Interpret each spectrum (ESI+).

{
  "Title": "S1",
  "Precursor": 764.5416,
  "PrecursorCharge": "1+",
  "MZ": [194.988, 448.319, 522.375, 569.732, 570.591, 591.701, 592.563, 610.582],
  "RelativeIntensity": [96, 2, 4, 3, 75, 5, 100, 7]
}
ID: Ion formula probably C40H79NO10P+. A better scan would help confirm this. Retention 969 s.

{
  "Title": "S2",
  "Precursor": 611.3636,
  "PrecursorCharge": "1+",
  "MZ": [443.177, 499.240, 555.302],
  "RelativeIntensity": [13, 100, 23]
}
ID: Main product ions: 555.302 C36H44O3P+, 499.240 C32H36O3P+, 443.177 C28H28O3P+. Ion formula probably C40H52O3P+. Confidence 0.66. Retention 995 s.
Candidates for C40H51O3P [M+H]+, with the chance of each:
CC(C)(C)c1ccc(OP(Oc2ccc(-c3ccccc3)cc2)Oc2ccc(C(C)(C)C)cc2C(C)(C)C)c(C(C)(C)C)c1 (in silico), p=0.10
other, p=0.90

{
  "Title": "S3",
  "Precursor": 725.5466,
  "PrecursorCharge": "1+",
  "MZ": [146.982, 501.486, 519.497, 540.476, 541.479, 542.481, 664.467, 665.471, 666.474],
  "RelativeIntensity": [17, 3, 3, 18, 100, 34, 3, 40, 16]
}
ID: Ion formula probably C39H77N2NaO6P+. What was isolated is the M+2 isotope of that ion. Retention 989 s.

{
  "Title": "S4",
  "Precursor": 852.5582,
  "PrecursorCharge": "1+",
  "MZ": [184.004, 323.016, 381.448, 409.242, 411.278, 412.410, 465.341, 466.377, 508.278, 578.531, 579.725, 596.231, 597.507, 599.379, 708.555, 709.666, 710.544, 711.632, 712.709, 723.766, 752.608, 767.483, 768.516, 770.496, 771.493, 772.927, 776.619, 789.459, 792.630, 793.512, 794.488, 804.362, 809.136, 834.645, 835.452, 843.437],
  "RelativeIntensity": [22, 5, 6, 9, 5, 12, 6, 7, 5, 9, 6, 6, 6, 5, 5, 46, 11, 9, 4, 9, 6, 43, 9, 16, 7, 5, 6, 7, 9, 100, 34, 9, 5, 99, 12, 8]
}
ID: Ion formula probably C48H79NNaO10+. This ion alone may not settle the call. Retention 919 s.

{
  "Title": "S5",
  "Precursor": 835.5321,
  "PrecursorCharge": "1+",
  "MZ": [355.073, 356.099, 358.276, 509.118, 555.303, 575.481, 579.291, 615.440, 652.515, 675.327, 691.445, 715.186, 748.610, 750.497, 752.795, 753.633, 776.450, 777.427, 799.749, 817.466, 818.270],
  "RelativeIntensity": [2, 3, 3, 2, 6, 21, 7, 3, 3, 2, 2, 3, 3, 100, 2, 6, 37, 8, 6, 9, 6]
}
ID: Ion formula probably C43H80O13P+. A better scan would help confirm this. Retention 923 s.

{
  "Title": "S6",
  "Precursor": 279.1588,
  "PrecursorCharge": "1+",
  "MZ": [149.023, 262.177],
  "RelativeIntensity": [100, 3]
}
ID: Likely formula C16H22O4 ([M+H]+, ion C16H23O4+). A better scan would help confirm this. Confidence 0.72. Retention 940 s.
Candidates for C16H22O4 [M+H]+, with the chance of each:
Dibutyl phthalate, CCCCOC(=O)c1ccccc1C(=O)OCCCC, p=0.25
Diisobutyl phthalate, CC(C)COC(=O)c1ccccc1C(=O)OCC(C)C, p=0.06
Octyl hydrogen phthalate, CCCCCCCCOC(=O)c1ccccc1C(=O)O, p=0.05
other, p=0.64

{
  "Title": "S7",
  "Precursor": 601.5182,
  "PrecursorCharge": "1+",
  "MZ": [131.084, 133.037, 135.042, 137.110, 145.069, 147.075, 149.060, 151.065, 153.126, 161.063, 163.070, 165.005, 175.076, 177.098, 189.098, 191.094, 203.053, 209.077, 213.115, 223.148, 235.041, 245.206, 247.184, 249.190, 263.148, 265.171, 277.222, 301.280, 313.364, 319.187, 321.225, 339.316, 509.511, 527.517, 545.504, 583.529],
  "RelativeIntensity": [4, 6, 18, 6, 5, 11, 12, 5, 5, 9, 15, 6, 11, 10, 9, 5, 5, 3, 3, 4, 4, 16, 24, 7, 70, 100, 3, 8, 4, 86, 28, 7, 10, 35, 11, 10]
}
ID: Ion formula probably C39H69O4+. A better scan would help confirm this. Some main peaks are unassigned, so the spectrum may be mixed. Retention 930 s.

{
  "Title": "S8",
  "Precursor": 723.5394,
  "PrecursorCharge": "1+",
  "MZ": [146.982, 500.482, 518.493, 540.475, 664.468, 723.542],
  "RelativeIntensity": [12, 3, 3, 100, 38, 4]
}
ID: A weak lead: SM 34:2;O2, C39H77N2O6P, [M+Na]+. Confidence 0.55. Retention 992 s.

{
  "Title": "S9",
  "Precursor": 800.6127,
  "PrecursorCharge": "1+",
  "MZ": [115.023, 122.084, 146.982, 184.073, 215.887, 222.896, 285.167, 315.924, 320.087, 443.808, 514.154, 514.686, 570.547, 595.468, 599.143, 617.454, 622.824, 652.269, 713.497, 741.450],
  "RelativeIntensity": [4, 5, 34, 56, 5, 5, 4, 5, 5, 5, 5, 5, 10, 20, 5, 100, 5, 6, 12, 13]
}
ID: Likely formula C45H86NO8P ([M+H]+, ion C45H87NO8P+). A better scan would help confirm this. Confidence 0.78. Retention 968 s.

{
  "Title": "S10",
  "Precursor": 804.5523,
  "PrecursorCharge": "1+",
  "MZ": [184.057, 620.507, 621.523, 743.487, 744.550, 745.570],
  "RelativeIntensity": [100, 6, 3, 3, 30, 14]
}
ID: Ion formula probably C46H79NO8P+. A better scan would help confirm this. Retention 996 s.

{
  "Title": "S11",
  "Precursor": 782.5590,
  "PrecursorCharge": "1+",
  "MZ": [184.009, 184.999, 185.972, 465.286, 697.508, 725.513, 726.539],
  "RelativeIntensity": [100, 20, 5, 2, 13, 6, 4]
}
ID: Ion formula probably C44H79NO8P+. What was isolated is the M+2 isotope of that ion. Retention 974 s.

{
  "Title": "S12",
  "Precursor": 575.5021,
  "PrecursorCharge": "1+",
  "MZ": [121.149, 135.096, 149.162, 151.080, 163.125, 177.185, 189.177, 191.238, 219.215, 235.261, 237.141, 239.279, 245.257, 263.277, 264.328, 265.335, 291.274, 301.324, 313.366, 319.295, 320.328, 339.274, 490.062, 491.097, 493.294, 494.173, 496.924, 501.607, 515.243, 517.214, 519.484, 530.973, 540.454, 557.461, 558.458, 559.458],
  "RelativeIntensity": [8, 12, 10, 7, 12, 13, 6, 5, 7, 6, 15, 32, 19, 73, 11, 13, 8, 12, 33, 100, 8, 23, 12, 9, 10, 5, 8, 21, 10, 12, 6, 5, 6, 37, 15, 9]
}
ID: Ion formula C37H67O4+; adduct and structure open. A better scan would help confirm this. Some main peaks are unassigned, so the spectrum may be mixed. Retention 934 s.

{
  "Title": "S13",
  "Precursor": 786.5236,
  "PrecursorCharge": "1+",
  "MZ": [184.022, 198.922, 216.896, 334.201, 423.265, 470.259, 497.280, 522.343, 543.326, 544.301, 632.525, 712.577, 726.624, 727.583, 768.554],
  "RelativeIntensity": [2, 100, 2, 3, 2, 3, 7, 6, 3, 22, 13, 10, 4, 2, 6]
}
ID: Fragment formulas: 632.525 C39H70NO5+, 544.301 C25H48NNaO8P+. Ion formula probably C40H78NNaO10P+. Retention 976 s.

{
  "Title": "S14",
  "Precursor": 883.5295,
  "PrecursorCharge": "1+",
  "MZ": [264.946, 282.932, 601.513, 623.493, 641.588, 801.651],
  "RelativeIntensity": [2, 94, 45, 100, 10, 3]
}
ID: Ion formula probably C47H80O13P+. A better scan would help confirm this. Retention 932 s.

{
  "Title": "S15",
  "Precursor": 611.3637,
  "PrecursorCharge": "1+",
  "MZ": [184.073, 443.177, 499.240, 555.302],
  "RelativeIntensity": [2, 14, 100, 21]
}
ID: Ion formula probably C40H52O3P+. Confidence 0.66. Retention 957 s.
Candidates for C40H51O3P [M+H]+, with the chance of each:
CC(C)(C)c1ccc(OP(Oc2ccc(-c3ccccc3)cc2)Oc2ccc(C(C)(C)C)cc2C(C)(C)C)c(C(C)(C)C)c1 (in silico), p=0.10
other, p=0.90

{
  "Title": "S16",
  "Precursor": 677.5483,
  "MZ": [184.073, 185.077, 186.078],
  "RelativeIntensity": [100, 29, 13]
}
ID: Ion formula probably C37H76N2O6P+. What was isolated is the M+2 isotope of that ion. Confidence 0.58. Retention 969 s.

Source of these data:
Instrument: LTQ Velos ETD
Sample: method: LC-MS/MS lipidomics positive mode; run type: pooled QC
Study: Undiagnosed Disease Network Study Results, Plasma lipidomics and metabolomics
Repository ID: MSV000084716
